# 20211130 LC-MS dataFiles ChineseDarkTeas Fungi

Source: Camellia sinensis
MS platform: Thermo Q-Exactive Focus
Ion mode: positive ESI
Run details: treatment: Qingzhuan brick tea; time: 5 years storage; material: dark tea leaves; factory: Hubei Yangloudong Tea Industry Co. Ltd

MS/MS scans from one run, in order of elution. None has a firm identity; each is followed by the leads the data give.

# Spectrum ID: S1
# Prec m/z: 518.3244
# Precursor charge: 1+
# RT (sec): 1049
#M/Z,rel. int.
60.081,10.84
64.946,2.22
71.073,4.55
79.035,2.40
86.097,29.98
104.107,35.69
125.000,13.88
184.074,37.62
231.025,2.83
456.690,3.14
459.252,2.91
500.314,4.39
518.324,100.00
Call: Ion C26H49NO7P+, likely [M+H]+ of C26H48NO7P; structure open. Estimated probability 0.88.

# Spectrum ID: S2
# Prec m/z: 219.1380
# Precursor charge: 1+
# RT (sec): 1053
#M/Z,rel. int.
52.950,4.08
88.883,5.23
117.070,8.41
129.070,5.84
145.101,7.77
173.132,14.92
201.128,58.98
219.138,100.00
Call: [M+H]+ of C14H18O2; a weak lead is Pterosin B, Cc1cc2c(c(C)c1CCO)C(=O)C(C)C2 or something close to it. Estimated probability 0.60.
Candidates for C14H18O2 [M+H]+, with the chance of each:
  Pterosin B, Cc1cc2c(c(C)c1CCO)C(=O)C(C)C2: 0.44
  5-ethyl-3-hydroxy-3,8-dimethyl-1,2-dihydroazulen-6-one, CCc1cc2c(c(C)cc1=O)CCC2(C)O: 0.03
  none of these: 0.53

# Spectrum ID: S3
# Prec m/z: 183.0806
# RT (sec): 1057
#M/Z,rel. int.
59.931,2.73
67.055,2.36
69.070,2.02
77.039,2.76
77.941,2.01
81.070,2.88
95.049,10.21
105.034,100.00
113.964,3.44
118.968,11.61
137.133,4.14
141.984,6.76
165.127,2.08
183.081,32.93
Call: Likely Benzophenone, O=C(c1ccccc1)c1ccccc1 (C13H10O, [M+H]+). Class: Benzene and substituted derivatives. Estimated probability 0.89.
Candidates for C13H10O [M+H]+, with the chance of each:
  Benzophenone, O=C(c1ccccc1)c1ccccc1: 0.89
  none of these: 0.11

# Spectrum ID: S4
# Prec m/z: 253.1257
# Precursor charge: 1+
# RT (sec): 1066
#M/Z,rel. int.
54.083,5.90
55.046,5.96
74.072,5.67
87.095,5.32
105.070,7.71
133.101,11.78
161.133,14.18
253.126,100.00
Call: Ion C14H21O2S+, likely [M+H]+ of C14H20O2S; structure open. A better scan would help confirm this. Estimated probability 0.78.

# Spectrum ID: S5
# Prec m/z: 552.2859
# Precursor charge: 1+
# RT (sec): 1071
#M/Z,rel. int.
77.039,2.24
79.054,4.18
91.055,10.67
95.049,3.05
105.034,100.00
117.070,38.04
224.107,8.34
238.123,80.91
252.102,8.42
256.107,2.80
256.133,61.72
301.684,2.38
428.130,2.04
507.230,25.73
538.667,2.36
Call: Ion C34H38N3O4+, likely [M+NH4]+ of C34H34N2O4; structure open. Estimated probability 0.84.
Candidates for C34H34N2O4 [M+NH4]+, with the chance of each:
  O=C(NC(COC(=O)C(CCCc1ccccc1)NC(=O)c1ccccc1)Cc1ccccc1)c1ccccc1 (in silico): 0.14
  none of these: 0.86

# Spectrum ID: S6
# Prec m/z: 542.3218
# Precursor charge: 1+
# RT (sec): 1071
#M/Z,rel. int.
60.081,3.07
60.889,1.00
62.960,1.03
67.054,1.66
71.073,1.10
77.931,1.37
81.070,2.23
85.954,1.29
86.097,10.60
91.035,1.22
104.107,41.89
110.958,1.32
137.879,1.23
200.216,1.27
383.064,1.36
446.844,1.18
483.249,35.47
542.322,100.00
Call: Ion C26H50NNaO7P+, likely [M+Na]+ of C26H50NO7P; structure open. Estimated probability 0.94.

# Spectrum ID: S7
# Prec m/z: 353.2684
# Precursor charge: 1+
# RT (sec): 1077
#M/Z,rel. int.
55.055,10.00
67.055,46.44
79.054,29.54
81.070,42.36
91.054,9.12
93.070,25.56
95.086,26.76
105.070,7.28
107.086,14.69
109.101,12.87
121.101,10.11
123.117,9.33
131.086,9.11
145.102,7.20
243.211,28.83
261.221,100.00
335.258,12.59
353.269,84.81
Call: A weak lead: MG 18:3, C21H36O4, [M+H]+. Estimated probability 0.51.

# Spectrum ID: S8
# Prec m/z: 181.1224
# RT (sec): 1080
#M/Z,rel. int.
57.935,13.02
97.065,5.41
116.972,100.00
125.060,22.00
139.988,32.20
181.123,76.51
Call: Composition C11H17O2+; not identified further. A better scan would help confirm this. Some main peaks are unassigned, so the spectrum may be mixed.

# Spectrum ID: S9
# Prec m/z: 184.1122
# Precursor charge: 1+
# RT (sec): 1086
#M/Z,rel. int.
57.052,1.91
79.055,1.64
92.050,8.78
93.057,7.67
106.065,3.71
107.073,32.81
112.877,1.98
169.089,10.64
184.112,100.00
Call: Peaks explained: 106.065 C7H8N+, 92.050 C6H6N+. [M+H]+ of C13H13N; a weak lead is 4-methyl-N-phenylaniline, Cc1ccc(Nc2ccccc2)cc1 or something close to it. Estimated probability 0.53.

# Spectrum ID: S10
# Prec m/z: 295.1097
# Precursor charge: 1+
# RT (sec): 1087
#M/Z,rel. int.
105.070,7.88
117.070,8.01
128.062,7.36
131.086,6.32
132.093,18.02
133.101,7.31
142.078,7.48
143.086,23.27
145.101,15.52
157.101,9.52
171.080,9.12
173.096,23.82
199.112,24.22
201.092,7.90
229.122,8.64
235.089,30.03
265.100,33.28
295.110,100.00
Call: Assigned ions: 265.100 C15H18ClO2+, 235.089 C14H16ClO+, 199.112 C14H15O+, 173.096 C12H13O+. Best ion formula, uncertain: C16H20ClO3+. Estimated probability 0.71.

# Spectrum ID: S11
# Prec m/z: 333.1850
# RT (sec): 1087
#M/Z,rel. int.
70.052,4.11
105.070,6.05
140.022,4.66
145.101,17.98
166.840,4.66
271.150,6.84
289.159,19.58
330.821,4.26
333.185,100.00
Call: Best ion formula, uncertain: C23H25O2+. A better scan would help confirm this. Estimated probability 0.88.

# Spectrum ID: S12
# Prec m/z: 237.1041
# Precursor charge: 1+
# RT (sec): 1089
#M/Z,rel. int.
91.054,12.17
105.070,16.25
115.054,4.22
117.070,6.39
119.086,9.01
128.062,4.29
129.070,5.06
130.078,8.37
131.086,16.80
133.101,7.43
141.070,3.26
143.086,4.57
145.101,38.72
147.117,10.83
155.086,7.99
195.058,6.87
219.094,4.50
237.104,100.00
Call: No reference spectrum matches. Formula candidates: C14H18ClO+ (score 0.70, explains 95%). If C14H18ClO+: assigned ions: 145.101 C11H13+, 131.086 C10H11+, 105.070 C8H9+, 91.054 C7H7+. Precursor loses H2O to 219.094, C3H6 to 195.058.

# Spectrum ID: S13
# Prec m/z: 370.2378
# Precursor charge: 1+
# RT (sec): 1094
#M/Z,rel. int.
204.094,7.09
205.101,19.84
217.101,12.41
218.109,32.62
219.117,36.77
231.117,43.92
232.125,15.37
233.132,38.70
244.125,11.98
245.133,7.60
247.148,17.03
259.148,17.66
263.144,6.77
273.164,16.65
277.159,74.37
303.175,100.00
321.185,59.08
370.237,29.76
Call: Main product ions: 303.175 C22H23O+, 277.159 C20H21O+. Ion C23H32NO3+, likely [M+NH4]+ of C23H28O3; structure open. Estimated probability 0.84.

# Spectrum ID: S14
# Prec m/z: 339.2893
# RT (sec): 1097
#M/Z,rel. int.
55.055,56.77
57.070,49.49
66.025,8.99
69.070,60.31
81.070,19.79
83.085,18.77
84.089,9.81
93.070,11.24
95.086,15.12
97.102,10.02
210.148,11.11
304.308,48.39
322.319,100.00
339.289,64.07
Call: Fragment formulas: 69.070 C5H9+, 57.070 C4H9+, 55.055 C4H7+. Composition C21H39O3+; not identified further. Estimated probability 0.96.

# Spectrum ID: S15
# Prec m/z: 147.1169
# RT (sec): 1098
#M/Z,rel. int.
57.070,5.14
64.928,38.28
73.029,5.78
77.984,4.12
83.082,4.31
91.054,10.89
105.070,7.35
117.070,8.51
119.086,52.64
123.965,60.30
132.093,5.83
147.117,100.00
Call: Composition C11H15+; not identified further.
